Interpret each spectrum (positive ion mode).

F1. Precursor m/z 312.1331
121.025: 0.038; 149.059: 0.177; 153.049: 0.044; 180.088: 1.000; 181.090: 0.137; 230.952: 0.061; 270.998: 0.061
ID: Tentatively N2,N2-Dimethylguanosine, CN(C)c1nc2c(ncn2C2OC(CO)C(O)C2O)c(=O)[nH]1 or a related isomer (C12H17N5O5, [M+H]+). Estimated probability 0.55. Observed at 1.2 min.
Peaks: m/z 149.059 C9H9O2+; m/z 153.049 C3H9N2O5+; m/z 180.088 C7H10N5O+
Chance of each structure for C12H17N5O5 [M+H]+: N2,N2-Dimethylguanosine, CN(C)c1nc2c(ncn2C2OC(CO)C(O)C2O)c(=O)[nH]1 (0.48); other (0.52)

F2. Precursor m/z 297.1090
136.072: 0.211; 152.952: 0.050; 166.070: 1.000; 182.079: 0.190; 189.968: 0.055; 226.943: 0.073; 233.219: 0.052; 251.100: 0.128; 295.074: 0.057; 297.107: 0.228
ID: Candidate ion formulas, none certain: C13H17N2O6+ (66% of fragment height). Top candidate: [M+H]+ of C13H16N2O6. Assuming C13H17N2O6+: assigned ions: 251.100 C12H15N2O4+, 182.079 C9H12NO3+, 166.070 C5H12NO5+. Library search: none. Observed at 0.6 min.

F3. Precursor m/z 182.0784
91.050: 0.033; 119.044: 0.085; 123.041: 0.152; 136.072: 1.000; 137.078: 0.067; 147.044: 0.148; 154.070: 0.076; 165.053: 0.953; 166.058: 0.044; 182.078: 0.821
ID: Best ion formula, uncertain: C7H13NNaO3+. This scan alone may not settle the call. Estimated probability 0.81. Observed at 0.3 min.
Peaks: m/z 123.041 C5H8NaO2+ (C2H5NO lost); m/z 136.072 C6H11NNaO+ (CH2O2 lost); m/z 165.053 C7H10NaO3+ (NH3 lost); m/z 182.078 C7H13NNaO3+ precursor

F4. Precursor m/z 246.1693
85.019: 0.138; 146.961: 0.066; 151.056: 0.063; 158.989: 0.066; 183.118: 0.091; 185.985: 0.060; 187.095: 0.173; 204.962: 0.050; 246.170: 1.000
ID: Ion formula C12H24NO4+; adduct and structure open. This scan alone may not settle the call. Observed at 2.1 min.

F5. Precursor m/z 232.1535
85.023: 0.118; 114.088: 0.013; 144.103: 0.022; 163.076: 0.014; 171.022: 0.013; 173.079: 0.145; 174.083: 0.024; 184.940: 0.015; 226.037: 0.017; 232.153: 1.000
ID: Ion formula C11H22NO4+; adduct and structure open. Observed at 1.0 min.

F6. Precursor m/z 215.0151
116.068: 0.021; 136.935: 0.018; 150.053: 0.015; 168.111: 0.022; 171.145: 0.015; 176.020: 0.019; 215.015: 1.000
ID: Best ion formula, uncertain: C6H8NaO7+. Another ion of the same compound would help confirm this. Observed at 0.3 min.

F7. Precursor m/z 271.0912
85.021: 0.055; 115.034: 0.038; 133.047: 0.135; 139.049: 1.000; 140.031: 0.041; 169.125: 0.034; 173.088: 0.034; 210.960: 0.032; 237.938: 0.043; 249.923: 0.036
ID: Ion C11H15N2O6+, likely [M+H]+ of C11H14N2O6; structure open. This scan alone may not settle the call. Estimated probability 0.80. Observed at 0.5 min.
Peaks: m/z 139.049 C6H7N2O2+
Chance of each structure for C11H14N2O6 [M+H]+: 1 Beta-ribofuranosylpyridin-4-one 3-carboxamide, NC(=O)c1cn(C2OC(CO)C(O)C2O)ccc1=O (0.13); NC(=O)c1cccn(C2OC(CO)C(O)C2O)c1=O (0.05); other (0.82)

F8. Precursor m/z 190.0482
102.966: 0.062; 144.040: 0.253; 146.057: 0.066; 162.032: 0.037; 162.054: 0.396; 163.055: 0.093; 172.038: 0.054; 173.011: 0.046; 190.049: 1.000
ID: Ion formula C10H8NO3+; adduct and structure open. This scan alone may not settle the call. Observed at 2.0 min.

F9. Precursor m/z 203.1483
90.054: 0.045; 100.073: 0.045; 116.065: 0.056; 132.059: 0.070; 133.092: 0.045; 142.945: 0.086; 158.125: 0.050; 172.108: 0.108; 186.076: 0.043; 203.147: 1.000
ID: Small ions: 90.054 C3H8NO2+. No confident formula. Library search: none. Observed at 0.3 min.

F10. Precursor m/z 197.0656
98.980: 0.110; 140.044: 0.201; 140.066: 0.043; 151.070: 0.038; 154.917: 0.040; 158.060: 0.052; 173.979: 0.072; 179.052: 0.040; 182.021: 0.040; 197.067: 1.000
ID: Best ion formula, uncertain: C7H9N4O3+. Observed at 1.4 min.

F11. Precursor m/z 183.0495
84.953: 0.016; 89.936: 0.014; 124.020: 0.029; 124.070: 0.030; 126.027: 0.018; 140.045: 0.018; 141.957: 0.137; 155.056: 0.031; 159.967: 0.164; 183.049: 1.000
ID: Best ion formula, uncertain: C6H7N4O3+. This scan alone may not settle the call. Observed at 0.5 min.

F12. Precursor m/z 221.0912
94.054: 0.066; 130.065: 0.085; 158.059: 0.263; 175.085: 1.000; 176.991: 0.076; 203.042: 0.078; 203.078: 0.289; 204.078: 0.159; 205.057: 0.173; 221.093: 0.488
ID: Best ion formula, uncertain: C11H13N2O3+. Estimated probability 0.55. Observed at 0.5 min.
Peaks: m/z 130.065 C9H8N+ (C2H5NO3 lost); m/z 158.059 C10H8NO+ (CH5NO2 lost); m/z 175.085 C10H11N2O+ (CH2O2 lost); m/z 221.093 C11H13N2O3+ precursor

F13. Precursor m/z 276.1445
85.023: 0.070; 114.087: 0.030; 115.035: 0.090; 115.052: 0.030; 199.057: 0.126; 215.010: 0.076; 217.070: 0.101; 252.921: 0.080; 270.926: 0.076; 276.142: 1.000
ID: Best ion formula, uncertain: C12H22NO6+. This scan alone may not settle the call. Observed at 0.4 min.

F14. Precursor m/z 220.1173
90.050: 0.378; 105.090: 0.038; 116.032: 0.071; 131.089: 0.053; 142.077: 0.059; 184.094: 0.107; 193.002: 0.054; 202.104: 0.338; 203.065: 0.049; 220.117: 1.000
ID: Ion formula C9H18NO5+; adduct and structure open. Observed at 0.9 min.

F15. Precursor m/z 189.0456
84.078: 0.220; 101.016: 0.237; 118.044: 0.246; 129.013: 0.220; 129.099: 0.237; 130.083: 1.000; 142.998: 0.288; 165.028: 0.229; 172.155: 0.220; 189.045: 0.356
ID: Likely magnesium adduct ion: MgC3H9N4O4+. This scan alone may not settle the call. Estimated probability 0.66. Observed at 0.2 min.

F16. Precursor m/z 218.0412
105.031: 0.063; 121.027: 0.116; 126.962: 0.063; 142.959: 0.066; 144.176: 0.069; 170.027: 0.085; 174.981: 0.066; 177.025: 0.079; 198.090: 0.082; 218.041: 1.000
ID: Ion formula C9H9NNaO4+; adduct and structure open. Another ion of the same compound would help confirm this. Observed at 1.0 min.

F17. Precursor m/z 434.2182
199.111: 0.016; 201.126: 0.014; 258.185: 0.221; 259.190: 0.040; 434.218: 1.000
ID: Tentatively dextrorphan O-glucuronide, CN1CCC23CCCCC2C1Cc1ccc(OC2OC(C(=O)O)C(O)C(O)C2O)cc13 or a related isomer (C23H31NO7, [M+H]+). Estimated probability 0.68. Observed at 2.2 min.
Peaks: m/z 199.111 C14H15O+; m/z 201.126 C14H17O+; m/z 258.185 C17H24NO+; m/z 434.218 C23H32NO7+ precursor
Chance of each structure for C23H31NO7 [M+H]+: dextrorphan O-glucuronide, CN1CCC23CCCCC2C1Cc1ccc(OC2OC(C(=O)O)C(O)C(O)C2O)cc13 (0.68); C[N+]1(C2OC(C(=O)[O-])C(O)C(O)C2O)CCC23CCCCC2C1Cc1ccc(O)cc13 (in silico) (0.03); other (0.29)

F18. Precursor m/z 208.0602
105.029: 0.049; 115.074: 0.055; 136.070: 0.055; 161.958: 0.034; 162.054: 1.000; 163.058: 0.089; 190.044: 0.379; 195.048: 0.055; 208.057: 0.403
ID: Ion C10H10NO4+, likely [M+H]+ of C10H9NO4; structure open. This scan alone may not settle the call. Estimated probability 0.92. Observed at 2.1 min.
Peaks: m/z 162.054 C9H8NO2+ (CH2O2 lost); m/z 208.057 C10H10NO4+ precursor

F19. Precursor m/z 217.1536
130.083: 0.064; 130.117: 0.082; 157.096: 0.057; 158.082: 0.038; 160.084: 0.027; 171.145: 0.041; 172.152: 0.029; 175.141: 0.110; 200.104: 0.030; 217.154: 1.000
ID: Best ion formula, uncertain: C10H21N2O3+. Observed at 0.3 min.

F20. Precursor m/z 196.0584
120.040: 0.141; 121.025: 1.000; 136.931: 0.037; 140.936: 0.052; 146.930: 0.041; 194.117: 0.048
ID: Best ion formula, uncertain: C9H10NO4+. This scan alone may not settle the call. Some main peaks are unassigned, so the spectrum may be mixed. Observed at 0.9 min.

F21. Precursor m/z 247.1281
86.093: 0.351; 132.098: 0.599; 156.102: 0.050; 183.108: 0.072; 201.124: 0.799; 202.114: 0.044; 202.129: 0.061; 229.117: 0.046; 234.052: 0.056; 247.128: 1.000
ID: Ion formula C10H19N2O5+; adduct and structure open. This scan alone may not settle the call. Observed at 1.1 min.

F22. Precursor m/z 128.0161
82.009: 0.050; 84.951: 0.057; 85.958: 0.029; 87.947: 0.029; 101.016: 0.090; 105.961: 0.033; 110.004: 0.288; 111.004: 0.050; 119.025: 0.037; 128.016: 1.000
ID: Ion formula C5H6NOS+; adduct and structure open. This scan alone may not settle the call. Observed at 0.2 min.

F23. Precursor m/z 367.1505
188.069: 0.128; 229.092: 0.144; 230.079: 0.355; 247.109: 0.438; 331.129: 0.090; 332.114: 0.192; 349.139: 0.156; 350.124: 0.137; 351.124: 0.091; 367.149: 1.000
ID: Tentatively Tryptophan 2-C-mannoside, NC(Cc1c(C2OC(CO)C(O)C(O)C2O)[nH]c2ccccc12)C(=O)O or a related isomer (C17H22N2O7, [M+H]+). Estimated probability 0.65. Observed at 0.6 min.
Peaks: m/z 188.069 C11H10NO2+; m/z 230.079 C13H12NO3+; m/z 247.109 C13H15N2O3+; m/z 331.129 C17H19N2O5+ (2 H2O lost); m/z 332.114 C17H18NO6+ (H2O + NH3 lost); m/z 349.139 C17H21N2O6+ (H2O lost); m/z 350.124 C17H20NO7+ (NH3 lost); m/z 367.149 C17H23N2O7+ precursor
Chance of each structure for C17H22N2O7 [M+H]+: Tryptophan 2-C-mannoside, NC(Cc1c(C2OC(CO)C(O)C(O)C2O)[nH]c2ccccc12)C(=O)O (0.39); O=C(O)C1Cc2c([nH]c3ccccc23)C(C(O)C(O)C(O)C(O)CO)N1 (0.09); other (0.52)

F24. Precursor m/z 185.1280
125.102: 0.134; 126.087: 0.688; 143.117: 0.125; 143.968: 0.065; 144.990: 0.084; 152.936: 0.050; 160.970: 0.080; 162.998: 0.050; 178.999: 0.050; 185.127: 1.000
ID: Ion formula C9H17N2O2+; adduct and structure open. This scan alone may not settle the call. Observed at 1.3 min.

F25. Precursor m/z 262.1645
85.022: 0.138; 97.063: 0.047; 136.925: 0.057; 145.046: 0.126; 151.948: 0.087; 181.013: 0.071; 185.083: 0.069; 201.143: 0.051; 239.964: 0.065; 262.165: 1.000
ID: Best ion formula, uncertain: C12H24NO5+. This scan alone may not settle the call. Observed at 0.5 min.

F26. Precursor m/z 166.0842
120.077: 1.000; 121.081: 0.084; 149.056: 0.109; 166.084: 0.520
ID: Mass differences fit NH3 to 149.056, CH2O2 to 120.077. Candidate ion formulas, none certain: C7H13NNaO2+ (71% of fragment height). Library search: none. Observed at 0.7 min.

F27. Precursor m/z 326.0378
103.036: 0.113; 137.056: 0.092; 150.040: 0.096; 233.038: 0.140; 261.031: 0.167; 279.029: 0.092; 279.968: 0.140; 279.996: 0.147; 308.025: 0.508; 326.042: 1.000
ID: Mass differences fit H2O to 308.025, C2H6O to 279.996. No confident formula. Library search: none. Observed at 2.1 min.

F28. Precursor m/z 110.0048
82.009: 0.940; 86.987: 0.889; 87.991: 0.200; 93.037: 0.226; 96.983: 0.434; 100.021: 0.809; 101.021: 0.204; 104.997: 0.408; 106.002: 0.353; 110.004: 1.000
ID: Best ion formula, uncertain: C5H4NS+. Another ion of the same compound would help confirm this. Some main peaks are unassigned, so the spectrum may be mixed. Observed at 0.2 min.

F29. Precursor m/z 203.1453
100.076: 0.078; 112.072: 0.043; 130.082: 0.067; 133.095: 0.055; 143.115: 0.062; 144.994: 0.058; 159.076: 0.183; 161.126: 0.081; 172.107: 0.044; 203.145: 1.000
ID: No confident formula. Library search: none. Observed at 0.3 min.

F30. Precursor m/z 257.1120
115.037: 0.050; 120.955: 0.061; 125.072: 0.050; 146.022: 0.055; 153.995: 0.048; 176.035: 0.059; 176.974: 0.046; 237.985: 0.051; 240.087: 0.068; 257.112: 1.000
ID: Best ion formula, uncertain: C11H17N2O5+. This scan alone may not settle the call. Observed at 0.5 min.

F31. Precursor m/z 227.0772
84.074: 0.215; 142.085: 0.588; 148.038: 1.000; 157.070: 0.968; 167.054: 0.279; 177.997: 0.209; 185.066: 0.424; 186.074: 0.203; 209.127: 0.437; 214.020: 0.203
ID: Best ion formula, uncertain: C8H11N4O4+. Some main peaks are unassigned, so the spectrum may be mixed. Observed at 0.4 min.

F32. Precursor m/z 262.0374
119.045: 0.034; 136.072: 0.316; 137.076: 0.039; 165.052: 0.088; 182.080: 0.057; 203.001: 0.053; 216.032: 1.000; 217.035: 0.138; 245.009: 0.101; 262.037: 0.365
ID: [M+H]+ of C9H11NO6S, probably tyrosine O-sulfate, NC(Cc1ccc(OS(=O)(=O)O)cc1)C(=O)O. Likely class: Carboxylic acids and derivatives. Estimated probability 0.72. Observed at 0.4 min.
Peaks: m/z 182.080 C9H12NO3+ from *Oc1ccc(CC(N)C(=O)O)cc1; m/z 203.001 C7H7O5S+ (C2H5NO lost); m/z 216.032 C8H10NO4S+ (CH2O2 lost); m/z 245.009 C9H9O6S+ (NH3 lost); m/z 262.037 C9H12NO6S+ precursor
Chance of each structure for C9H11NO6S [M+H]+: tyrosine O-sulfate, NC(Cc1ccc(OS(=O)(=O)O)cc1)C(=O)O (0.72); other (0.28)

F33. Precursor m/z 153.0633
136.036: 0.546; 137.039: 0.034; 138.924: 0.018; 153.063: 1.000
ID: Best ion formula, uncertain: C5H10N2NaO2+. This scan alone may not settle the call. Estimated probability 0.80. Observed at 0.4 min.
Peaks: m/z 136.036 C5H7NNaO2+ (NH3 lost); m/z 153.063 C5H10N2NaO2+ precursor

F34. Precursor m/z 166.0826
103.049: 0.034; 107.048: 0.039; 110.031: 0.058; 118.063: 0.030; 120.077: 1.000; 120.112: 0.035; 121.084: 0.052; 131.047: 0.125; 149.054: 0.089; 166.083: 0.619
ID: Mass differences fit CH2O2 to 120.077. Small ions: 121.084 C5H13O3+. Candidate ion formulas, none certain: C4H12N3O4+ (52% of fragment height); C7H13NNaO2+ (63% of fragment height). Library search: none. Observed at 0.6 min.

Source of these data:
Organism or sample type: Homo sapiens
Acquired on: maXis
Study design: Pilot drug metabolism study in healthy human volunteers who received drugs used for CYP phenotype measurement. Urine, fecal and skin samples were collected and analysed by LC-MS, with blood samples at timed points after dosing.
Sample metadata: clinical group: healthy; material: urine
Dataset: DrugMetabolism
